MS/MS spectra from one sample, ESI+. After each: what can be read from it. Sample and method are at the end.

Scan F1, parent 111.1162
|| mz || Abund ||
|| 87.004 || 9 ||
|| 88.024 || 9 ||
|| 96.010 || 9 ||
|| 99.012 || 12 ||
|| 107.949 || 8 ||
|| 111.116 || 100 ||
Ion formula probably C8H15+. A better scan would help confirm this. It comes off at 1.8 min.

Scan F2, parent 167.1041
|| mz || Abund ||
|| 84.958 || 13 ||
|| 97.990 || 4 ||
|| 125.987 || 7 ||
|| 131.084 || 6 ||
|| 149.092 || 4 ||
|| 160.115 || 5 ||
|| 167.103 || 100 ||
The ion is C8H16NaO2+. Another ion of the same compound would help confirm this. It comes off at 1.9 min.

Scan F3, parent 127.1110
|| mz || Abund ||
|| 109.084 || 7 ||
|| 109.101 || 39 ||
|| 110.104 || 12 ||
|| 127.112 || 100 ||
C8H15O+; most likely C8H14O as [M+H]+. No structure assigned. Estimated probability 0.74. It comes off at 1.9 min.
Peak assignments: m/z 127.112 C8H15O+ precursor; m/z 109.101 C8H13+ (H2O lost)

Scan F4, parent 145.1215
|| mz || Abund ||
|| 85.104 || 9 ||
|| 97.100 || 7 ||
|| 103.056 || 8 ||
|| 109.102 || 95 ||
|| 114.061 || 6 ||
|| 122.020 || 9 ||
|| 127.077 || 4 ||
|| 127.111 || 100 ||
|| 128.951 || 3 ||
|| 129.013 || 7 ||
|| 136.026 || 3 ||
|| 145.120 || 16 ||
C8H17O2+; most likely C8H16O2 as [M+H]+. No structure assigned. Estimated probability 0.83. It comes off at 1.9 min.
Candidates for C8H16O2 [M+H]+, with the chance of each: Tetrahydro-2,5-dimethyl-2H-pyranmethanol, CC1CCC(C)(CO)OC1, p=0.13; other, p=0.87
Peak assignments: m/z 145.120 C8H17O2+ precursor; m/z 127.111 C8H15O+ (H2O lost); m/z 109.102 C8H13+ (2 H2O lost); m/z 97.100 C7H13+ (CH4O2 lost)

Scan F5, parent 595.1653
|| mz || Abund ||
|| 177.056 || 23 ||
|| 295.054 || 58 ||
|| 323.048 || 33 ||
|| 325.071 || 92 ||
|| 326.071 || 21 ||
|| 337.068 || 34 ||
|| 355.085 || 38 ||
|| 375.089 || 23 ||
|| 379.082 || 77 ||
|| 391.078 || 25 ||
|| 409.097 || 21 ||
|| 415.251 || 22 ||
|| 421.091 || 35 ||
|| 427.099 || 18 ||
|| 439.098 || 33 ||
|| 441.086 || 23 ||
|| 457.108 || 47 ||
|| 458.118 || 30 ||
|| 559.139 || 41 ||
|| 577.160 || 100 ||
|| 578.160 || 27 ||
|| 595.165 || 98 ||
The ion is C27H31O15+. Estimated probability 1.00. It comes off at 1.8 min.
Peak assignments: m/z 595.165 C27H31O15+ precursor; m/z 559.139 C27H27O13+ (2 H2O lost); m/z 457.108 C23H21O10+; m/z 441.086 C15H21O15+; m/z 427.099 C22H19O9+; m/z 409.097 C15H21O13+; m/z 379.082 C14H19O12+; m/z 375.089 C15H19O11+; m/z 355.085 C12H19O12+; m/z 337.068 C19H13O6+; m/z 325.071 C18H13O6+; m/z 177.056 C10H9O3+

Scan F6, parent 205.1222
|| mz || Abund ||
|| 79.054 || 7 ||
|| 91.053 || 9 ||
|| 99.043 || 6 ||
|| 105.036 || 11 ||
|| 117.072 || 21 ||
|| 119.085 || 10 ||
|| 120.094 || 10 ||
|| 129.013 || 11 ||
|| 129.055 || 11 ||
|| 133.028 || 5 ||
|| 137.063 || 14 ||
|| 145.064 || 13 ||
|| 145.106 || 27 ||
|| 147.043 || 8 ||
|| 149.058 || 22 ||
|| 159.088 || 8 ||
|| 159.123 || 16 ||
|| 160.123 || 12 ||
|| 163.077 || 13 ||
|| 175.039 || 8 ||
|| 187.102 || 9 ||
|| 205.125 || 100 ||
Losses from the precursor: C4H8 to 149.058. Low-mass fragments fit 79.054 C6H7+. It comes off at 1.8 min.

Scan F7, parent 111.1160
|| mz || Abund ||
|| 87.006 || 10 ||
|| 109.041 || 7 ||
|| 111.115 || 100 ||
Ion formula probably C8H15+. A better scan would help confirm this. It comes off at 1.7 min.

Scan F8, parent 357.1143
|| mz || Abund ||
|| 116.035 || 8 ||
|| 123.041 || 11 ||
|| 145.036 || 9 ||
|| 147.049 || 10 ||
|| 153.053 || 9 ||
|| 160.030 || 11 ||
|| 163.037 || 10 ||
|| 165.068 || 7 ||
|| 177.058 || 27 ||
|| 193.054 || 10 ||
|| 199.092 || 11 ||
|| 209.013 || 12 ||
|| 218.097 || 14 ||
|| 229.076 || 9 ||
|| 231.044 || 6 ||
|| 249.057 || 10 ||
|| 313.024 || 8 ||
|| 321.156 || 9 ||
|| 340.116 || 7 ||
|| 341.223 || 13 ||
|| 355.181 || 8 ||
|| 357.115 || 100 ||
The ion is C14H22NaO9+. Another ion of the same compound would help confirm this. It comes off at 1.9 min.

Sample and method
Sample origin: Citrus sinensis
Mass spectrometer: maXis 4G
This injection: material: leaf; extract: ethanol (100%)
Study: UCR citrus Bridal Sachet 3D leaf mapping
